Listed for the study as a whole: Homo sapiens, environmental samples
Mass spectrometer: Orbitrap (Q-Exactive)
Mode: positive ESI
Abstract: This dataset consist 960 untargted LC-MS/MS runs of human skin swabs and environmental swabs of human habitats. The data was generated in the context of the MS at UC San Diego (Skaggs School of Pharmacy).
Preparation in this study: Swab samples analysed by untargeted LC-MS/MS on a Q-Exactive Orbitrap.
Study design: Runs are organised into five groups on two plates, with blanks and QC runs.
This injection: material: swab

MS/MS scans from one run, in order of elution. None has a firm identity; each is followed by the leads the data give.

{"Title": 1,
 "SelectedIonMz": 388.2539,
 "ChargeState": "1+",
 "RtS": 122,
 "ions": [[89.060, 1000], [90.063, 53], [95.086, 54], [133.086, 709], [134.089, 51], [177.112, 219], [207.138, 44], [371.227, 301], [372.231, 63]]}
Likely Octaethylene glycol, OCCOCCOCCOCCOCCOCCOCCOCCO (C16H34O9, [M+NH4]+). Likely class: Organooxygen compounds.
Annotated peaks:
- m/z 371.227 C16H35O9+ loss of NH3
- m/z 207.138 C13H19O2+
- m/z 177.112 C8H17O4+ (*CCOCCOCCOCCO)
- m/z 133.086 C6H13O3+ (*CCOCCOCCO)
- m/z 95.086 C7H11+
- m/z 89.060 C4H9O2+ (*CCOCCO)
Possible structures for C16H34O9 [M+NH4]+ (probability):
- Octaethylene glycol, OCCOCCOCCOCCOCCOCCOCCOCCO (0.89)
- something else (0.11)

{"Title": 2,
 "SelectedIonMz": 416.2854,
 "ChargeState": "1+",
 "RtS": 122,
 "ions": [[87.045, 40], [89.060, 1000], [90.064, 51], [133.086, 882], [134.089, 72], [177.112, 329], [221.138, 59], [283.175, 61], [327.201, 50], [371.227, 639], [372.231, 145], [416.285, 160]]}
Ion C18H42NO9+, likely [M+NH4]+ of C18H38O9; structure open. Likely class: Organooxygen compounds.
Annotated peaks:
- m/z 416.285 precursor
- m/z 371.227 C16H35O9+ loss of C2H7N
- m/z 327.201 C14H31O8+ loss of C4H11NO
- m/z 283.175 C12H27O7+
- m/z 221.138 C10H21O5+
- m/z 177.112 C8H17O4+
- m/z 133.086 C6H13O3+
- m/z 89.060 C4H9O2+
- m/z 87.045 C4H7O2+
Possible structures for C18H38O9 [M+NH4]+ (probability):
- 3,6,9,12,15,18,21,24-octaoxahexacosan-1-ol, CCOCCOCCOCCOCCOCCOCCOCCOCCO (0.41)
- something else (0.59)

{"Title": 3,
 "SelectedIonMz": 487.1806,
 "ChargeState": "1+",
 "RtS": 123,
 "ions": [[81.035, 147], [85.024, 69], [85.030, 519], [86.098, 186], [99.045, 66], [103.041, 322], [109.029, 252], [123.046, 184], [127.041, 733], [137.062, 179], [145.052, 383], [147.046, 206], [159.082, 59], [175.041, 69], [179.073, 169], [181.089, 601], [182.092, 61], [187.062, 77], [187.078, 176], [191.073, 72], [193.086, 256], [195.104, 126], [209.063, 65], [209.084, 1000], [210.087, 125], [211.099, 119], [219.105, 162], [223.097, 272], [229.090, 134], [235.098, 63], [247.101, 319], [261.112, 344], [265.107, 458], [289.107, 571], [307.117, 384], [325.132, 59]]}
Precursor loses C6H12O6 to 307.117. Small ions: 109.029 C6H5O2+. Formula: undetermined. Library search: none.

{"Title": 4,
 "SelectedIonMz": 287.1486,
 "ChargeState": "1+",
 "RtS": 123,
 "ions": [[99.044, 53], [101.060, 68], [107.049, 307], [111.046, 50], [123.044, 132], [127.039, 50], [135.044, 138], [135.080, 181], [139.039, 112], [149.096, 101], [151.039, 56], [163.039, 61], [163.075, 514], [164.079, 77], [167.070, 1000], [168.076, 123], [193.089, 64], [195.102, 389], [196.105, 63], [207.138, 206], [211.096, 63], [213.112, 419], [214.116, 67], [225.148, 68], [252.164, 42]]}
Ion C14H23O6+, likely [M+H]+ of C14H22O6; structure open.
Annotated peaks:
- m/z 225.148 C13H21O3+ loss of CH2O3
- m/z 213.112 C11H17O4+ loss of C3H6O2
- m/z 211.096 C11H15O4+ loss of C3H8O2
- m/z 207.138 C13H19O2+ loss of CH4O4
- m/z 195.102 C11H15O3+ loss of C3H8O3
- m/z 167.070 C9H11O3+
- m/z 151.039 C8H7O3+
- m/z 149.096 C10H13O+
- m/z 139.039 C7H7O3+
- m/z 135.080 C9H11O+
- m/z 135.044 C8H7O2+
- m/z 127.039 C6H7O3+
- m/z 123.044 C7H7O2+
- m/z 107.049 C7H7O+
- m/z 101.060 C5H9O2+
- m/z 99.044 C5H7O2+
Possible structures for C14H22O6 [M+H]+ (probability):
- COc1cc(CCCO)cc(OC)c1OC(CO)CO (0.14)
- something else (0.86)

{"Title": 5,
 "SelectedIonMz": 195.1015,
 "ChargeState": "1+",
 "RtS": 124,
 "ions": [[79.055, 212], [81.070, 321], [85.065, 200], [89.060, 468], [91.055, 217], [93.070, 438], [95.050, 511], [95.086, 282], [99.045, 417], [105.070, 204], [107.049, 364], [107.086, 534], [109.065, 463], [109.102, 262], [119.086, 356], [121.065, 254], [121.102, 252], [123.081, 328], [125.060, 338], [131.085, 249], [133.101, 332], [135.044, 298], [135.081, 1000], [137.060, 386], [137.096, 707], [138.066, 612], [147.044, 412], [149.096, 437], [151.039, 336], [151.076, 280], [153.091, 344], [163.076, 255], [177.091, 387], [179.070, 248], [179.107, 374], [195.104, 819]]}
Ion C11H15O3+, likely [M+H]+ of C11H14O3; structure open.
Annotated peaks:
- m/z 195.104 precursor
- m/z 179.070 C10H11O3+ loss of CH4
- m/z 177.091 C11H13O2+ loss of H2O
- m/z 163.076 C10H11O2+ loss of CH4O
- m/z 153.091 C9H13O2+ loss of C2H2O
- m/z 151.076 C9H11O2+ loss of C2H4O
- m/z 151.039 C8H7O3+ loss of C3H8
- m/z 149.096 C10H13O+ loss of CH2O2
- m/z 147.044 C9H7O2+ loss of C2H8O
- m/z 137.096 C9H13O+ loss of C2H2O2
- m/z 137.060 C8H9O2+ loss of C3H6O
- m/z 135.081 C9H11O+ loss of C2H4O2
- m/z 135.044 C8H7O2+ loss of C3H8O
- m/z 133.101 C10H13+ loss of CH2O3
- m/z 131.085 C10H11+ loss of CH2O2 + H2O
- m/z 125.060 C7H9O2+ loss of C4H6O
- m/z 121.102 C9H13+ loss of C2H2O3
- m/z 121.065 C8H9O+ loss of C3H6O2
- m/z 119.086 C9H11+ loss of C2H4O3
- m/z 109.102 C8H13+ loss of C3H2O3
- m/z 109.065 C7H9O+ loss of C4H6O2
- m/z 107.086 C8H11+ loss of C3H4O3
- m/z 107.049 C7H7O+ loss of C4H8O2
- m/z 105.070 C8H9+ loss of C3H6O3
- m/z 99.045 C5H7O2+ loss of C6H8O
- m/z 95.086 C7H11+
- m/z 95.050 C6H7O+
- m/z 93.070 C7H9+
- m/z 91.055 C7H7+
- m/z 85.065 C5H9O+
- m/z 81.070 C6H9+
- m/z 79.055 C6H7+

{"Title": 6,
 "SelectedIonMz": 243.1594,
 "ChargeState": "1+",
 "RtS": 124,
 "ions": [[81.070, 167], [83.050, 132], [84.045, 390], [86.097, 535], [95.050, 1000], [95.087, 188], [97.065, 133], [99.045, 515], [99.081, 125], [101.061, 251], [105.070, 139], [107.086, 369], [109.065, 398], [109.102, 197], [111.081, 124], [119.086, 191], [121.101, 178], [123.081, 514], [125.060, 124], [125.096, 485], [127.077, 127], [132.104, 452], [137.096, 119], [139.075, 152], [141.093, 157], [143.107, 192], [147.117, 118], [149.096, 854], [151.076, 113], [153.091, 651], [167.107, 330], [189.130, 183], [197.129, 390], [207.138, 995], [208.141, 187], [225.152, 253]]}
Precursor loses 2 H2O to 207.138. Small ions: 143.107 C8H15O2+, 137.096 C9H13O+, 125.096 C8H13O+, 125.060 C7H9O2+, 121.101 C9H13+, 111.081 C7H11O+, 109.102 C8H13+, 109.065 C7H9O+, 107.086 C8H11+, 99.081 C6H11O+, 99.045 C5H7O2+, 97.065 C6H9O+, 95.050 C6H7O+, 86.097 C5H12N+, 83.050 C5H7O+, 81.070 C6H9+. Formula: undetermined. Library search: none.

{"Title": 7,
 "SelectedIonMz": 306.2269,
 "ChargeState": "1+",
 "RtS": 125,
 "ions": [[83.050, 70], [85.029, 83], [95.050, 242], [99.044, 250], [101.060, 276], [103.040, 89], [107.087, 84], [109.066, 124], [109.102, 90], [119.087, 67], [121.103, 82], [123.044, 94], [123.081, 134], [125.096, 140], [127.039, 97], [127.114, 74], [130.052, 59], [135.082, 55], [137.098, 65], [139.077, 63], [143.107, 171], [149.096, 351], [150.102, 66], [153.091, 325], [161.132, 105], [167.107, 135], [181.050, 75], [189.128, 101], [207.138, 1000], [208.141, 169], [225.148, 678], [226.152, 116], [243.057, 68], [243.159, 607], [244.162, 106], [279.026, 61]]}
Ion C15H32NO5+, likely [M+NH4]+ of C15H28O5; structure open. A better scan would help confirm this.
Annotated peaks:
- m/z 243.159 C13H23O4+ loss of C2H9NO
- m/z 225.148 C13H21O3+ loss of C2H11NO2
- m/z 207.138 C13H19O2+ loss of C2H13NO3
- m/z 189.128 C13H17O+
- m/z 167.107 C10H15O2+
- m/z 161.132 C12H17+
- m/z 153.091 C9H13O2+
- m/z 149.096 C10H13O+
- m/z 143.107 C8H15O2+
- m/z 127.039 C6H7O3+
- m/z 125.096 C8H13O+
- m/z 123.044 C7H7O2+
- m/z 109.102 C8H13+
- m/z 103.040 C4H7O3+
- m/z 101.060 C5H9O2+
- m/z 99.044 C5H7O2+
- m/z 95.050 C6H7O+
- m/z 85.029 C4H5O2+

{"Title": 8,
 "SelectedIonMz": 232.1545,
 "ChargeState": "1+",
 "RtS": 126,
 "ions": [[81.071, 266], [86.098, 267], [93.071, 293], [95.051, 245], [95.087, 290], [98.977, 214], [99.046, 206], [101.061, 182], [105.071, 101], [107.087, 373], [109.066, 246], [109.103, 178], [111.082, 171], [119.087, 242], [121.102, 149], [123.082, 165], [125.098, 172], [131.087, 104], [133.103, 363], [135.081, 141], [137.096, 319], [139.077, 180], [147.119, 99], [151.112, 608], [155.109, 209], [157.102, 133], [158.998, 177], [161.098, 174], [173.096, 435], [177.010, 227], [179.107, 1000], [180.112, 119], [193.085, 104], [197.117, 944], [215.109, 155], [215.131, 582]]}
Composition C11H22NO4+; not identified further. A better scan would help confirm this.

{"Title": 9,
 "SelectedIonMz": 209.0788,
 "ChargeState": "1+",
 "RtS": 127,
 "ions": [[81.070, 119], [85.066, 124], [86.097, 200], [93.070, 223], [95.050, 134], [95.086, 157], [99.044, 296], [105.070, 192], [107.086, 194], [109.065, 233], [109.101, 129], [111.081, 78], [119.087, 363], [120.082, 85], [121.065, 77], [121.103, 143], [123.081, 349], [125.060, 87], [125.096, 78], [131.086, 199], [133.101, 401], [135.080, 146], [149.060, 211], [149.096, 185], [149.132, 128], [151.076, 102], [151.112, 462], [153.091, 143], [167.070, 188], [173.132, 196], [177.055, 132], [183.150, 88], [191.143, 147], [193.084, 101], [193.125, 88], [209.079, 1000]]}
Small ions: 125.096 C8H13O+, 125.060 C7H9O2+, 111.081 C7H11O+, 109.101 C8H13+, 109.065 C7H9O+, 107.086 C8H11+, 99.044 C5H7O2+, 95.086 C7H11+, 95.050 C6H7O+, 93.070 C7H9+, 81.070 C6H9+. Formula: undetermined. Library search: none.

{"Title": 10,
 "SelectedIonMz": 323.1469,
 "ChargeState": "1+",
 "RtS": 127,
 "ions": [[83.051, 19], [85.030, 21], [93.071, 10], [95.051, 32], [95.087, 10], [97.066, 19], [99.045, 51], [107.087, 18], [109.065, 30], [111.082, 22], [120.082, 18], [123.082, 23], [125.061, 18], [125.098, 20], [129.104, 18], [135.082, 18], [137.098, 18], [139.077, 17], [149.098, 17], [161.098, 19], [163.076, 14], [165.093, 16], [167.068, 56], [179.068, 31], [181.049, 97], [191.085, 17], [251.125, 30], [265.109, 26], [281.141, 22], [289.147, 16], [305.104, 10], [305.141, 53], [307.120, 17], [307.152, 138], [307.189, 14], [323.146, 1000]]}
Small ions: 109.065 C7H9O+, 99.045 C5H7O2+. Formula: undetermined. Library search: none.

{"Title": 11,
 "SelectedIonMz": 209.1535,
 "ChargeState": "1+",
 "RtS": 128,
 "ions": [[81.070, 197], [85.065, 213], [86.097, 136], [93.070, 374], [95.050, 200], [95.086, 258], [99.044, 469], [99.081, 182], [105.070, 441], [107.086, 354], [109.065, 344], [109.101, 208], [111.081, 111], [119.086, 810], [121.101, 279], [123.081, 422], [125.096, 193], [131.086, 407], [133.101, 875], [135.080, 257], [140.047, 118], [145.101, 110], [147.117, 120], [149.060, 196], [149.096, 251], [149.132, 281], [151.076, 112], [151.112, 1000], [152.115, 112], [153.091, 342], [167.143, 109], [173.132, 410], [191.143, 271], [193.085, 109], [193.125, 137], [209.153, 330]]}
Precursor loses H2O to 191.143, 2 H2O to 173.132, C4H8 to 153.091, C2H4O2 to 149.132. Small ions: 149.132 C11H17+, 147.117 C11H15+, 133.101 C10H13+, 121.101 C9H13+, 119.086 C9H11+, 111.081 C7H11O+, 109.101 C8H13+, 109.065 C7H9O+, 107.086 C8H11+, 105.070 C8H9+, 99.081 C6H11O+, 99.044 C5H7O2+, 95.086 C7H11+, 95.050 C6H7O+, 93.070 C7H9+, 86.097 C5H12N+, 85.065 C5H9O+, 81.070 C6H9+. Formula: undetermined. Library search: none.

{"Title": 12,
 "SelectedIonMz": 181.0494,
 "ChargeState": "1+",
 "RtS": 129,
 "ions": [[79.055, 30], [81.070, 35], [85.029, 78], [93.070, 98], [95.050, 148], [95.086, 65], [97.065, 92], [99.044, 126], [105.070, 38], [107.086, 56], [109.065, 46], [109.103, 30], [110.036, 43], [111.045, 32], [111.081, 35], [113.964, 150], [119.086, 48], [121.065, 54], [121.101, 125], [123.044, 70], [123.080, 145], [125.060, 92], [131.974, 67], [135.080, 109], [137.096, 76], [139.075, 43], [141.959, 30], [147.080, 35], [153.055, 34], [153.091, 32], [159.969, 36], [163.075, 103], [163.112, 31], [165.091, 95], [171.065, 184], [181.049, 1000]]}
Composition C9H9O4+; not identified further.

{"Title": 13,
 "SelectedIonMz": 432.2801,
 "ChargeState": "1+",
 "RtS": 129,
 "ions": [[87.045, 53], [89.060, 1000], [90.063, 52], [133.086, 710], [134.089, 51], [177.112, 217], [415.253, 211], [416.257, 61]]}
Likely Nonaethylene glycol, OCCOCCOCCOCCOCCOCCOCCOCCOCCO (C18H38O10, [M+NH4]+). Likely class: Organooxygen compounds.
Annotated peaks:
- m/z 415.253 C18H39O10+ loss of NH3
- m/z 177.112 C8H17O4+ (*CCOCCOCCOCCO)
- m/z 133.086 C6H13O3+ (*CCOCCOCCO)
- m/z 89.060 C4H9O2+ (*CCOCCO)
- m/z 87.045 C4H7O2+
Possible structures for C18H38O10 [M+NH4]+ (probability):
- Nonaethylene glycol, OCCOCCOCCOCCOCCOCCOCCOCCOCCO (0.87)
- something else (0.13)

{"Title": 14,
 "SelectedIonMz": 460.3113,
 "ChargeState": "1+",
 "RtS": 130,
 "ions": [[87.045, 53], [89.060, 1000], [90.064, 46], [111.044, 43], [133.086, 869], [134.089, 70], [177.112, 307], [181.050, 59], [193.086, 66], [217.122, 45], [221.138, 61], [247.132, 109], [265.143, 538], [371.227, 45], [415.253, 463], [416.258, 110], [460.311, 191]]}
Tentatively PEG-10EO, CCOCCOCCOCCOCCOCCOCCOCCOCCOCCO (C20H42O10, [M+NH4]+). Likely class: Organooxygen compounds.
Annotated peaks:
- m/z 460.311 precursor
- m/z 415.253 C18H39O10+ loss of C2H7N
- m/z 371.227 C16H35O9+ loss of C4H11NO
- m/z 247.132 C15H19O3+
- m/z 221.138 C10H21O5+
- m/z 217.122 C14H17O2+
- m/z 193.086 C11H13O3+
- m/z 181.050 C9H9O4+
- m/z 177.112 C8H17O4+
- m/z 133.086 C6H13O3+
- m/z 111.044 C6H7O2+
- m/z 89.060 C4H9O2+
- m/z 87.045 C4H7O2+
Possible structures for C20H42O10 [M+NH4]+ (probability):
- PEG-10EO, CCOCCOCCOCCOCCOCCOCCOCCOCCOCCO (0.52)
- something else (0.48)

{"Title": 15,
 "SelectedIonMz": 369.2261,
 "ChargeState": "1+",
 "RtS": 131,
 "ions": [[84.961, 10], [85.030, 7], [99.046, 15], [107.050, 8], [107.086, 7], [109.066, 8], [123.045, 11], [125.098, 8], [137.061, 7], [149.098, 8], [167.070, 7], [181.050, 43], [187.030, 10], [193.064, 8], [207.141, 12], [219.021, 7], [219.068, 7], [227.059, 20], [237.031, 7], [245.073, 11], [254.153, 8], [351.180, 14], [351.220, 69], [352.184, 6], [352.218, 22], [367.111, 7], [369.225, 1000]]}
Tentative composition C18H34NaO6+. A better scan would help confirm this.

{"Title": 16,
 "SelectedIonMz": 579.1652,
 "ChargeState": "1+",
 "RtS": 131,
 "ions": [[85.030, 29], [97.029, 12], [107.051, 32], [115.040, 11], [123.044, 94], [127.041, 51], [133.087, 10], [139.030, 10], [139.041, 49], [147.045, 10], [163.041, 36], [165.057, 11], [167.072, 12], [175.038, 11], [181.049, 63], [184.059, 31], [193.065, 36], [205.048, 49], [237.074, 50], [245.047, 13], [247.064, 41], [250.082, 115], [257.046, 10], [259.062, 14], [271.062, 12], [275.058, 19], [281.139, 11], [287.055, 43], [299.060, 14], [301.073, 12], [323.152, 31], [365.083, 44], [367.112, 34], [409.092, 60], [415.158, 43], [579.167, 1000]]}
Tentative composition C25H32NaO14+. Another ion of the same compound would help confirm this.
Annotated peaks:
- m/z 579.167 precursor
- m/z 415.158 C17H28NaO10+
- m/z 409.092 C22H17O8+
- m/z 365.083 C15H18NaO9+
- m/z 299.060 C7H16NaO11+
- m/z 287.055 C15H11O6+
- m/z 281.139 C15H21O5+
- m/z 250.082 C11H15NaO5+•
- m/z 237.074 C10H14NaO5+
- m/z 205.048 C9H10NaO4+
- m/z 193.065 C14H9O+
- m/z 181.049 C9H9O4+
- m/z 147.045 C9H7O2+
- m/z 123.044 C7H7O2+
- m/z 97.029 C5H5O2+
